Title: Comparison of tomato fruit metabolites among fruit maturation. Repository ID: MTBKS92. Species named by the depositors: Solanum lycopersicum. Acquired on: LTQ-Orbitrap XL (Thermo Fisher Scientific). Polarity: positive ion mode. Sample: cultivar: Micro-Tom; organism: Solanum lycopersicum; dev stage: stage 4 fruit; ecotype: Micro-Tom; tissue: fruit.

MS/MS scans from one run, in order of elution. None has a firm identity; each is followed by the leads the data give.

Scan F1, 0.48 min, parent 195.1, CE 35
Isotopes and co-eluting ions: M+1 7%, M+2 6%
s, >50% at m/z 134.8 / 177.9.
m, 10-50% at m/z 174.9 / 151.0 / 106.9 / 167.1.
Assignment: Best ion formula, uncertain: C8H11N4O2+. The call may need more than this one scan.

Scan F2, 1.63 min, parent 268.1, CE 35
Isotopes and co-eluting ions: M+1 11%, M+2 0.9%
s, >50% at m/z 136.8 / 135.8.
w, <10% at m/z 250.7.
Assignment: Best ion formula, uncertain: C10H14N5O4+. The call may need more than this one scan.

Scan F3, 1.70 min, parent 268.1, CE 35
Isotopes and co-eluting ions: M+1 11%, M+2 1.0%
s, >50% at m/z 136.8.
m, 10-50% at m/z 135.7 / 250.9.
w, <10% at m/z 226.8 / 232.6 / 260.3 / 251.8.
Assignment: Best ion formula, uncertain: C10H14N5O4+. The call may need more than this one scan.

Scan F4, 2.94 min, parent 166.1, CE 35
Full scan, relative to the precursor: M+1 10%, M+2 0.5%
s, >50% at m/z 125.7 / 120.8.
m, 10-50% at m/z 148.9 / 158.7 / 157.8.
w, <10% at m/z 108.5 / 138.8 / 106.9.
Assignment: Best ion formula, uncertain: C9H12NO2+. The call may need more than this one scan.

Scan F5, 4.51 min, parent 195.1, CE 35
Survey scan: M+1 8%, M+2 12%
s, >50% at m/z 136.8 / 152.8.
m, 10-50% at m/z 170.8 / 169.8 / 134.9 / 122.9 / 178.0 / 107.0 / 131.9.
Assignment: Best ion formula, uncertain: C8H11N4O2+. The call may need more than this one scan.

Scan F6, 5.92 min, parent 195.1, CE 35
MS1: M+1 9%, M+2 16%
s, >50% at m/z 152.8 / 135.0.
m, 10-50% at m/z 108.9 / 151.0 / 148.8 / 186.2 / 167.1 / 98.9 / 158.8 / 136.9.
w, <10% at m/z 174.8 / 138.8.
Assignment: Best ion formula, uncertain: C8H11N4O2+. The call may need more than this one scan.

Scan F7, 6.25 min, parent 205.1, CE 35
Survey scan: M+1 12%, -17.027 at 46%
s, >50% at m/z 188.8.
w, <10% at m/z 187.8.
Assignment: Best ion formula, uncertain: C11H13N2O2+. The call may need more than this one scan.

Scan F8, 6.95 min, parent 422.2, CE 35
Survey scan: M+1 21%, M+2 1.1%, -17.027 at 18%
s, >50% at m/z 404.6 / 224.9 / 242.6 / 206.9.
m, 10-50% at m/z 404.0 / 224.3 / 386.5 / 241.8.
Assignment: Best ion formula, uncertain: C18H32NO10+. The call may need more than this one scan.
